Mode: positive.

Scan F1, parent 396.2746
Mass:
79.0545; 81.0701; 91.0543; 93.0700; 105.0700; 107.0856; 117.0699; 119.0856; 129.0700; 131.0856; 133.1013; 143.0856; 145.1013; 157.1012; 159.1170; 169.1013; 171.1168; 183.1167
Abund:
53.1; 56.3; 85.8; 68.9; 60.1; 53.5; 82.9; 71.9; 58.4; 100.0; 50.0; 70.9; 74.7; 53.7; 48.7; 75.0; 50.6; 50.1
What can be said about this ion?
Ion C22H38NO5+, likely [M+NH4]+ of C22H34O5; structure open. Estimated probability 0.90. Observed at 8.6 min.
Assigned peaks: 183.1167 C14H15+; 171.1168 C13H15+; 169.1013 C13H13+; 159.1170 C12H15+; 157.1012 C12H13+; 145.1013 C11H13+; 143.0856 C11H11+; 133.1013 C10H13+; 131.0856 C10H11+; 129.0700 C10H9+; 119.0856 C9H11+; 117.0699 C9H9+; 107.0856 C8H11+; 105.0700 C8H9+; 93.0700 C7H9+; 91.0543 C7H7+; 81.0701 C6H9+; 79.0545 C6H7+

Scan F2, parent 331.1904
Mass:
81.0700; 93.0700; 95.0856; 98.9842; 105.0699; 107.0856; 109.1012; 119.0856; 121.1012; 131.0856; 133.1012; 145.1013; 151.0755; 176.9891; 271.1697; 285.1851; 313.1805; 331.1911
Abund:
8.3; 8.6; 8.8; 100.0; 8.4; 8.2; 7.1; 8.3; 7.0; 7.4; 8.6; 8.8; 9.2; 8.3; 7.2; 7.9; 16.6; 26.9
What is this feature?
The ion is C20H27O4+. Some main peaks are unassigned, so the spectrum may be mixed. Observed at 9.4 min.

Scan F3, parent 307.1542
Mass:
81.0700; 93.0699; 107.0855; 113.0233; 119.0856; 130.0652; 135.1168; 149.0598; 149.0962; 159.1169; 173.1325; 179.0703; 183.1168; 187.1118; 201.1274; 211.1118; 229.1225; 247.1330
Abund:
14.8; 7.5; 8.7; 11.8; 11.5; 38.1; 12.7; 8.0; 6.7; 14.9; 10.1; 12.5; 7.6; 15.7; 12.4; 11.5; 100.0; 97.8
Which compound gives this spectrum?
[M+H]+ of C17H22O5; a weak lead is C=C1CCC(OC(C)=O)C2(C)CC3(O)OC(=O)C(C)=C3CC12 or something close to it. Class: Prenol lipids. Estimated probability 0.57. Observed at 9.1 min.
Assigned peaks: 247.1330 C15H19O3+ loss of C2H4O2; 229.1225 C15H17O2+ loss of C2H6O3; 211.1118 C15H15O+ loss of C2H8O4; 201.1274 C14H17O+; 187.1118 C13H15O+; 183.1168 C14H15+; 179.0703 C10H11O3+; 173.1325 C13H17+; 159.1169 C12H15+; 149.0962 C10H13O+; 149.0598 C9H9O2+; 135.1168 C10H15+; 119.0856 C9H11+; 113.0233 C5H5O3+; 107.0855 C8H11+; 93.0699 C7H9+; 81.0700 C6H9+
Chance of each structure for C17H22O5 [M+H]+: 30% C=C1CCC(OC(C)=O)C2(C)CC3(O)OC(=O)C(C)=C3CC12; 70% none of these

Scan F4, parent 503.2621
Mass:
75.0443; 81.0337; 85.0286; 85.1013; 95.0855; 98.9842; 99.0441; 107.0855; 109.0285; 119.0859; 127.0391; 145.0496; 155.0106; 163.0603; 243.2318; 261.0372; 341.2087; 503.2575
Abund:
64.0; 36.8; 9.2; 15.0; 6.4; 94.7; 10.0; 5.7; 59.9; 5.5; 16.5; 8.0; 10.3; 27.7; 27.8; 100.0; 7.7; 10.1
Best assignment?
Best ion formula, uncertain: C26H40NaO8+. This ion alone may not settle the call. Estimated probability 0.54. Observed at 9.1 min.
Assigned peaks: 503.2575 precursor; 341.2087 C20H30NaO3+; 261.0372 C11H10NaO6+; 243.2318 C15H31O2+; 163.0603 C6H11O5+; 145.0496 C6H9O4+; 127.0391 C6H7O3+; 119.0859 C9H11+; 109.0285 C6H5O2+; 107.0855 C8H11+; 99.0441 C5H7O2+; 95.0855 C7H11+; 85.1013 C6H13+; 85.0286 C4H5O2+; 81.0337 C5H5O+; 75.0443 C3H7O2+

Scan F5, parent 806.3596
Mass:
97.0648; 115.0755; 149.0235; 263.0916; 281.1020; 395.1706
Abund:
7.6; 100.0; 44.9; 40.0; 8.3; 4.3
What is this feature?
Small ions: 115.0755 C6H11O2+, 97.0648 C6H9O+. Observed at 9.2 min.

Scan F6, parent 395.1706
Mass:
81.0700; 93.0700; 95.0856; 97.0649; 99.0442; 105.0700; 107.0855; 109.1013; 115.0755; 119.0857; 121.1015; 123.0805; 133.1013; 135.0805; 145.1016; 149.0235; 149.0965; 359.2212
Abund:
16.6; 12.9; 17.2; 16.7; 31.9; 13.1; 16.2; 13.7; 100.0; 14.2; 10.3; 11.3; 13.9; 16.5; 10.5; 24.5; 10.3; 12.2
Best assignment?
Ion C20H27O8+, likely [M+H]+ of C20H26O8; structure open. This scan alone may not settle the call. Estimated probability 0.78. Observed at 8.5 min.
Assigned peaks: 149.0965 C10H13O+; 149.0235 C8H5O3+; 145.1016 C11H13+; 135.0805 C9H11O+; 133.1013 C10H13+; 123.0805 C8H11O+; 121.1015 C9H13+; 119.0857 C9H11+; 115.0755 C6H11O2+; 109.1013 C8H13+; 107.0855 C8H11+; 105.0700 C8H9+; 99.0442 C5H7O2+; 97.0649 C6H9O+; 95.0856 C7H11+; 93.0700 C7H9+; 81.0700 C6H9+

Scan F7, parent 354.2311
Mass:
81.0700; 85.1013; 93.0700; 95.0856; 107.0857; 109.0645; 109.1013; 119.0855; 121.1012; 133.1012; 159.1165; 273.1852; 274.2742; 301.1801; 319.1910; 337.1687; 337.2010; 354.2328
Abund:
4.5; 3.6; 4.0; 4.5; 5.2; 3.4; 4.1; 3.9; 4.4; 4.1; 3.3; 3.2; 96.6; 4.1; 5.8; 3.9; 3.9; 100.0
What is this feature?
Tentative formulas, best first: C16H36NO5S+, score 0.22. Losses from the precursor: SO3 to 274.2742. Small ions: 107.0857 C8H11+. Observed at 9.2 min.

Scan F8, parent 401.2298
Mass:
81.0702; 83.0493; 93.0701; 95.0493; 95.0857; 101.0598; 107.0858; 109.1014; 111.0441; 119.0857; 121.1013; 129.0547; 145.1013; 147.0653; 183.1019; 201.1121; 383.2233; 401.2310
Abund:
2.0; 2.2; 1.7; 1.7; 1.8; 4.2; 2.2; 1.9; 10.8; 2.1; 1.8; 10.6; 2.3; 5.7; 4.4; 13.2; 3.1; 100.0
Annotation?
Tentative formulas, best first: C17H38O8P+, score 0.17. Small ions: 147.0653 C6H11O4+, 145.1013 C11H13+, 129.0547 C6H9O3+, 121.1013 C9H13+, 119.0857 C9H11+, 111.0441 C6H7O2+, 109.1014 C8H13+, 107.0858 C8H11+, 101.0598 C5H9O2+, 95.0857 C7H11+, 95.0493 C6H7O+, 93.0701 C7H9+, 83.0493 C5H7O+, 81.0702 C6H9+. Observed at 8.7 min.

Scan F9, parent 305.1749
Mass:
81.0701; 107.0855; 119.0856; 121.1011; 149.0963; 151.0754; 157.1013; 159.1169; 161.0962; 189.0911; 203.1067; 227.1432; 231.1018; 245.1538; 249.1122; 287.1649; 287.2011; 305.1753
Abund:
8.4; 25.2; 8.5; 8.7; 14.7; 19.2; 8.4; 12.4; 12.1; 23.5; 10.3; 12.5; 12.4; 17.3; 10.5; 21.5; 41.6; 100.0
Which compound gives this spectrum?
The ion is C18H25O4+. Estimated probability 1.00. Observed at 9.5 min.
Assigned peaks: 305.1753 precursor; 287.1649 C18H23O3+ loss of H2O; 249.1122 C14H17O4+ loss of C4H8; 245.1538 C16H21O2+ loss of C2H4O2; 231.1018 C14H15O3+ loss of C4H10O; 227.1432 C16H19O+ loss of C2H6O3; 203.1067 C13H15O2+; 189.0911 C12H13O2+; 161.0962 C11H13O+; 159.1169 C12H15+; 157.1013 C12H13+; 151.0754 C9H11O2+; 149.0963 C10H13O+; 121.1011 C9H13+; 119.0856 C9H11+; 107.0855 C8H11+; 81.0701 C6H9+

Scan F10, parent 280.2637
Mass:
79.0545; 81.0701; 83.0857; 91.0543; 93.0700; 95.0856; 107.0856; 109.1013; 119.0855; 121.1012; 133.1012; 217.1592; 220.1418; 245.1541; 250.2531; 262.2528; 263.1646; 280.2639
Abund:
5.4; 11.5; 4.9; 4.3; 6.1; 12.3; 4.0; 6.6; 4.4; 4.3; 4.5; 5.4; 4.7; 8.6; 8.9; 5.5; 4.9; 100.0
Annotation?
Tentatively the lipid SPB 18:2;O2 (C18H35NO2, [M+H-H2O]+). Estimated probability 0.59. Observed at 9.5 min.
Assigned peaks: 280.2639 precursor; 262.2528 C18H32N+ loss of H2O; 250.2531 C17H32N+ loss of CH2O; 133.1012 C10H13+; 121.1012 C9H13+; 119.0855 C9H11+; 109.1013 C8H13+; 107.0856 C8H11+; 95.0856 C7H11+; 93.0700 C7H9+; 91.0543 C7H7+; 83.0857 C6H11+; 81.0701 C6H9+; 79.0545 C6H7+

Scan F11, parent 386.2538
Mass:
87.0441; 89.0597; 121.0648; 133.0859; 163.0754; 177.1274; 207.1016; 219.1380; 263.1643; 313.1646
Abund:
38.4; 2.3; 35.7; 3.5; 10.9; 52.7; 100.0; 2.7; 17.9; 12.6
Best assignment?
Likely Cc1cc(CCC(=O)OCCOCCOCCO)cc(C(C)(C)C)c1O (C20H32O6, [M+NH4]+). Class: Benzene and substituted derivatives. Estimated probability 0.80. Observed at 8.9 min.
Assigned peaks: 313.1646 C16H25O6+ loss of C4H11N; 207.1016 C12H15O3+; 177.1274 C12H17O+; 163.0754 C10H11O2+; 121.0648 C8H9O+; 87.0441 C4H7O2+
Chance of each structure for C20H32O6 [M+NH4]+: 80% Cc1cc(CCC(=O)OCCOCCOCCO)cc(C(C)(C)C)c1O; 20% none of these

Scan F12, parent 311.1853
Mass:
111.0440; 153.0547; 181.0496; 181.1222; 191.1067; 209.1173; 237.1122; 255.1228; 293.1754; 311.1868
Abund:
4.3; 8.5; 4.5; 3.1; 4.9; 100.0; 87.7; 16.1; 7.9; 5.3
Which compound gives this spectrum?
Ion C17H27O5+, likely [M+H]+ of C17H26O5; structure open. Estimated probability 0.83. Observed at 9.4 min.
Assigned peaks: 311.1868 precursor; 293.1754 C17H25O4+ loss of H2O; 255.1228 C13H19O5+ loss of C4H8; 237.1122 C13H17O4+ loss of C4H10O; 209.1173 C12H17O3+; 191.1067 C12H15O2+; 181.0496 C9H9O4+; 153.0547 C8H9O3+; 111.0440 C6H7O2+

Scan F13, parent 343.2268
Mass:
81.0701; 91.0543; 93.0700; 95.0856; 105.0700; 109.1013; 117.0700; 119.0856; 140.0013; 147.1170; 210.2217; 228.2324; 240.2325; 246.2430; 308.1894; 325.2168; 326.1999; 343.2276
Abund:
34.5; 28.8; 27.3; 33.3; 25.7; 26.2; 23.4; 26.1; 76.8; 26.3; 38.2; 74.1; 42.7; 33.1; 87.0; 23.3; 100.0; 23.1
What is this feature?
The ion is C22H31O3+. Estimated probability 0.99. Observed at 8.8 min.
Assigned peaks: 343.2276 precursor; 325.2168 C22H29O2+ loss of H2O; 147.1170 C11H15+; 119.0856 C9H11+; 117.0700 C9H9+; 109.1013 C8H13+; 105.0700 C8H9+; 95.0856 C7H11+; 93.0700 C7H9+; 91.0543 C7H7+; 81.0701 C6H9+

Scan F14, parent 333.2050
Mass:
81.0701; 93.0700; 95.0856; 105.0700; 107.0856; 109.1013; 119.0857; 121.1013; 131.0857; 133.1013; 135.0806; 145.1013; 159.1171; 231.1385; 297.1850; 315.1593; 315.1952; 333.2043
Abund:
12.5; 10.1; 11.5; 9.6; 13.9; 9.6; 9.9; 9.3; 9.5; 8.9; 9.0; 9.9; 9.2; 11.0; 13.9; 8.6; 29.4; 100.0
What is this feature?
The ion is C20H29O4+. This scan alone may not settle the call. Estimated probability 0.91. Observed at 8.8 min.
Assigned peaks: 333.2043 precursor; 315.1952 C20H27O3+ loss of H2O; 297.1850 C20H25O2+ loss of 2 H2O; 231.1385 C15H19O2+; 159.1171 C12H15+; 145.1013 C11H13+; 135.0806 C9H11O+; 133.1013 C10H13+; 131.0857 C10H11+; 121.1013 C9H13+; 119.0857 C9H11+; 109.1013 C8H13+; 107.0856 C8H11+; 105.0700 C8H9+; 95.0856 C7H11+; 93.0700 C7H9+; 81.0701 C6H9+

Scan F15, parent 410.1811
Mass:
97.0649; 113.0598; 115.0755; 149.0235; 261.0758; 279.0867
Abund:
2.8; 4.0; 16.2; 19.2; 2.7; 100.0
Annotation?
Ion C20H28NO8+, likely [M+NH4]+ of C20H24O8; structure open. Estimated probability 0.83. Observed at 8.8 min.
Assigned peaks: 279.0867 C14H15O6+; 149.0235 C8H5O3+; 115.0755 C6H11O2+

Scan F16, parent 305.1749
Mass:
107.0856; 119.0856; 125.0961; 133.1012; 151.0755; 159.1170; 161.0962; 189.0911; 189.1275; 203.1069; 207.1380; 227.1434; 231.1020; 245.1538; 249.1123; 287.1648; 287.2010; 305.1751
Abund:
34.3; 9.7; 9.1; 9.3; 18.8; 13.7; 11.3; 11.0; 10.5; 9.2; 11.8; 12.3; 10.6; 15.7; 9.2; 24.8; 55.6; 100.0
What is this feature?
The ion is C18H25O4+. Estimated probability 1.00. Observed at 9.1 min.
Assigned peaks: 305.1751 precursor; 287.1648 C18H23O3+ loss of H2O; 249.1123 C14H17O4+ loss of C4H8; 245.1538 C16H21O2+ loss of C2H4O2; 231.1020 C14H15O3+ loss of C4H10O; 227.1434 C16H19O+ loss of C2H6O3; 207.1380 C13H19O2+ loss of C5H6O2; 203.1069 C13H15O2+; 189.1275 C13H17O+; 189.0911 C12H13O2+; 161.0962 C11H13O+; 159.1170 C12H15+; 151.0755 C9H11O2+; 133.1012 C10H13+; 125.0961 C8H13O+; 119.0856 C9H11+; 107.0856 C8H11+

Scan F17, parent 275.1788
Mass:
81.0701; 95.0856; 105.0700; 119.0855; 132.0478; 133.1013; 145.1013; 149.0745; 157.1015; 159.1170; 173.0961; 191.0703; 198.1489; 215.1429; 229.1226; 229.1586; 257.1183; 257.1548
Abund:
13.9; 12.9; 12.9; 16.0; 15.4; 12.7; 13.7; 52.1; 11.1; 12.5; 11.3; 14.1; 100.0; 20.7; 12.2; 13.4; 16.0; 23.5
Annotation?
Tentative formulas, best first: C13H27N2O2S+, score 0.12. Small ions: 159.1170 C12H15+, 157.1015 C12H13+, 145.1013 C11H13+, 133.1013 C10H13+, 119.0855 C9H11+, 105.0700 C8H9+, 95.0856 C7H11+, 81.0701 C6H9+. Observed at 8.6 min.

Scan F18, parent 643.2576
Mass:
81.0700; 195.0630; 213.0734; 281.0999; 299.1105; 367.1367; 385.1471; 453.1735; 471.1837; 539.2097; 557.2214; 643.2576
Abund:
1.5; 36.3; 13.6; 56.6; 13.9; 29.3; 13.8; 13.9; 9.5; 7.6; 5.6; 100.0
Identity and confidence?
Likely CC(O)CC(=O)OC(C)CC(=O)OC(C)CC(=O)OC(C)CC(=O)OC(C)CC(=O)OC(C)CC(=O)OC(C)CC(=O)O (C28H44O15, [M+Na]+). Estimated probability 0.79. Observed at 8.9 min.
Assigned peaks: 643.2576 precursor; 557.2214 C24H38NaO13+ loss of C4H6O2; 539.2097 C24H36NaO12+; 471.1837 C20H32NaO11+; 453.1735 C20H30NaO10+; 385.1471 C16H26NaO9+; 367.1367 C16H24NaO8+; 299.1105 C12H20NaO7+; 281.0999 C12H18NaO6+; 213.0734 C8H14NaO5+; 195.0630 C8H12NaO4+
Chance of each structure for C28H44O15 [M+Na]+: 79% CC(O)CC(=O)OC(C)CC(=O)OC(C)CC(=O)OC(C)CC(=O)OC(C)CC(=O)OC(C)CC(=O)OC(C)CC(=O)O; 21% none of these

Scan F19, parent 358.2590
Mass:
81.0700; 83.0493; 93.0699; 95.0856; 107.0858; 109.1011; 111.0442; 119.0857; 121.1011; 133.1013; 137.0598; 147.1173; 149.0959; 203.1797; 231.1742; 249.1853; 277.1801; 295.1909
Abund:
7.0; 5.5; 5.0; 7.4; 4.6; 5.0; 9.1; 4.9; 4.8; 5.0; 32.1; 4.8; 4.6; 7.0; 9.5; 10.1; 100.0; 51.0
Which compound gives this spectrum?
[M+NH4]+ of C19H32O5; a weak lead is COC(=O)CCCCCCCCCCC1(OC)OC(=O)C(C)=C1C or something close to it. Estimated probability 0.57. Observed at 9.0 min.
Assigned peaks: 295.1909 C17H27O4+ loss of C2H9NO; 277.1801 C17H25O3+ loss of C2H11NO2; 249.1853 C16H25O2+; 231.1742 C16H23O+; 149.0959 C10H13O+; 147.1173 C11H15+; 137.0598 C8H9O2+; 133.1013 C10H13+; 121.1011 C9H13+; 119.0857 C9H11+; 111.0442 C6H7O2+; 109.1011 C8H13+; 107.0858 C8H11+; 95.0856 C7H11+; 93.0699 C7H9+; 83.0493 C5H7O+; 81.0700 C6H9+
Chance of each structure for C19H32O5 [M+NH4]+: 57% COC(=O)CCCCCCCCCCC1(OC)OC(=O)C(C)=C1C; 4% COC1(OC)CC(=O)C(CCCCCCCCCCO)=C(C)C1=O; 39% none of these

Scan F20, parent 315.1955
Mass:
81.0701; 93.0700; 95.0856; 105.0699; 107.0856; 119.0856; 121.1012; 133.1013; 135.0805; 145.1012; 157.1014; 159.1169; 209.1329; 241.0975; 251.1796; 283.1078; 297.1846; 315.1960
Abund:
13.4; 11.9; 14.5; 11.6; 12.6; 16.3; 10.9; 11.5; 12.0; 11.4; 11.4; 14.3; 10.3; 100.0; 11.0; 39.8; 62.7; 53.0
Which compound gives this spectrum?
The ion is C20H27O3+. Estimated probability 1.00. Observed at 9.2 min.
Assigned peaks: 315.1960 precursor; 297.1846 C20H25O2+ loss of H2O; 251.1796 C19H23+ loss of CH2O2 + H2O; 209.1329 C16H17+; 159.1169 C12H15+; 157.1014 C12H13+; 145.1012 C11H13+; 135.0805 C9H11O+; 133.1013 C10H13+; 121.1012 C9H13+; 119.0856 C9H11+; 107.0856 C8H11+; 105.0699 C8H9+; 95.0856 C7H11+; 93.0700 C7H9+; 81.0701 C6H9+

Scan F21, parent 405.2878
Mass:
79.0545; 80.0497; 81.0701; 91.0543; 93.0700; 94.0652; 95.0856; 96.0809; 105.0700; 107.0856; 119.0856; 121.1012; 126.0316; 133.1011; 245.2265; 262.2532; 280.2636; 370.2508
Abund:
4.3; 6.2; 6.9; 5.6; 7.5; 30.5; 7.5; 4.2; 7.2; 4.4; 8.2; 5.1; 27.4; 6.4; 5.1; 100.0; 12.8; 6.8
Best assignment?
Best ion formula, uncertain: C20H42N2O4P+. Estimated probability 0.54. Observed at 8.5 min.
Assigned peaks: 370.2508 C20H37NO3P+ loss of H2O + NH3; 280.2636 C18H34NO+; 262.2532 C18H32N+; 245.2265 C18H29+; 133.1011 C10H13+; 126.0316 C2H9NO3P+; 121.1012 C9H13+; 119.0856 C9H11+; 107.0856 C8H11+; 105.0700 C8H9+; 96.0809 C6H10N+; 95.0856 C7H11+; 94.0652 C6H8N+; 93.0700 C7H9+; 91.0543 C7H7+; 81.0701 C6H9+; 80.0497 C5H6N+; 79.0545 C6H7+
Chance of each structure for C20H41N2O4P [M+H]+: 13% CCCCCCCCCC=CCCC=CC(O)C(N)COP(=O)(O)CCN (in silico); 87% none of these

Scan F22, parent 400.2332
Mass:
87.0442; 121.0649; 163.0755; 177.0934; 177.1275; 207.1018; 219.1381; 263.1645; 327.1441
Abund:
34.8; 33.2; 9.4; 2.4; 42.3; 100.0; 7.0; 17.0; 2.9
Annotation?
Ion C20H34NO7+, likely [M+NH4]+ of C20H30O7; structure open. Class: Benzene and substituted derivatives. Estimated probability 0.77. Observed at 9.1 min.
Assigned peaks: 263.1645 C16H23O3+; 219.1381 C14H19O2+; 207.1018 C12H15O3+; 177.1275 C12H17O+; 163.0755 C10H11O2+; 121.0649 C8H9O+; 87.0442 C4H7O2+
Chance of each structure for C20H30O7 [M+NH4]+: 10% Cc1cc(CCC(=O)OCCOCCOCC(=O)O)cc(C(C)(C)C)c1O (in silico); 90% none of these

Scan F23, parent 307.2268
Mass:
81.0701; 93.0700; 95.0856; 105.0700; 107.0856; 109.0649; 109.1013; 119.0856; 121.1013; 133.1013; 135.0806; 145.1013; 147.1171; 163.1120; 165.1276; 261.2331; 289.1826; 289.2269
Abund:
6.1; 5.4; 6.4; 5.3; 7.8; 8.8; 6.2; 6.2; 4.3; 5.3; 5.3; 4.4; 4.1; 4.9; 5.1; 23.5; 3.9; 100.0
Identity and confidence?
The ion is C19H31O3+. Some main peaks are unassigned, so the spectrum may be mixed. Observed at 9.0 min.

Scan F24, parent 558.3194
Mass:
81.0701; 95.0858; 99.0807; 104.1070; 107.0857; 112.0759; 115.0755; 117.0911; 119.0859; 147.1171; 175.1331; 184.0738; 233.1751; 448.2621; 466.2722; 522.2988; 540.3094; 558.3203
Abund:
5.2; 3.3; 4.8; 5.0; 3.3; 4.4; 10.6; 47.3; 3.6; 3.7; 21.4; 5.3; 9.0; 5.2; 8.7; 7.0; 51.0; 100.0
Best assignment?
Tentative formulas, best first: C28H49NO8P+, score 0.77; C33H45NNaO5+, score 0.19. The first would be C28H48NO8P as [M+H]+. If C28H49NO8P+: assigned ions: 540.3094 C28H47NO7P+, 522.2988 C28H45NO6P+, 466.2722 C25H41NO5P+, 448.2621 C25H39NO4P+, 233.1751 C12H25O4+, 184.0738 C5H15NO4P+, 175.1331 C9H19O3+, 147.1171 C11H15+, 119.0859 C9H11+, 117.0911 C6H13O2+, 115.0755 C6H11O2+, 112.0759 C6H10NO+, 107.0857 C8H11+, 104.1070 C5H14NO+, 99.0807 C6H11O+, 95.0858 C7H11+, 81.0701 C6H9+. Losses from the precursor: H2O to 540.3094, 2 H2O to 522.2988. Observed at 8.7 min.

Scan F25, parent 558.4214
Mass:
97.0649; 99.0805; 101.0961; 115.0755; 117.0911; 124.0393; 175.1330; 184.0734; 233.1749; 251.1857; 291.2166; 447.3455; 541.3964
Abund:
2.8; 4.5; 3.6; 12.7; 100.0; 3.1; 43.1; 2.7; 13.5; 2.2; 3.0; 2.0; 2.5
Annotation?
Tentatively PPG (9), CC(O)COC(C)COC(C)COC(C)COC(C)COC(C)COC(C)COC(C)COC(C)CO (C27H56O10, [M+NH4]+). Class: Organooxygen compounds. Estimated probability 0.66. Observed at 8.6 min.
Assigned peaks: 233.1749 C12H25O4+; 175.1330 C9H19O3+; 117.0911 C6H13O2+; 115.0755 C6H11O2+; 99.0805 C6H11O+
Chance of each structure for C27H56O10 [M+NH4]+: 66% PPG (9), CC(O)COC(C)COC(C)COC(C)COC(C)COC(C)COC(C)COC(C)COC(C)CO; 34% none of these

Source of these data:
Source given for the study: environmental samples
Instrument: Q Exactive
Study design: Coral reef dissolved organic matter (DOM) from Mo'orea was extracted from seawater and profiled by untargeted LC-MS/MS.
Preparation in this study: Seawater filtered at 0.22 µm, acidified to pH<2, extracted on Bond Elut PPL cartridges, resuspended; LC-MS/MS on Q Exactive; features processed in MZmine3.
Method: Q Exactive LC-MS/MS, PPL extract
Material: seawater DOM (PPL extract)
Setting: coral reef, Mo'orea
Dataset: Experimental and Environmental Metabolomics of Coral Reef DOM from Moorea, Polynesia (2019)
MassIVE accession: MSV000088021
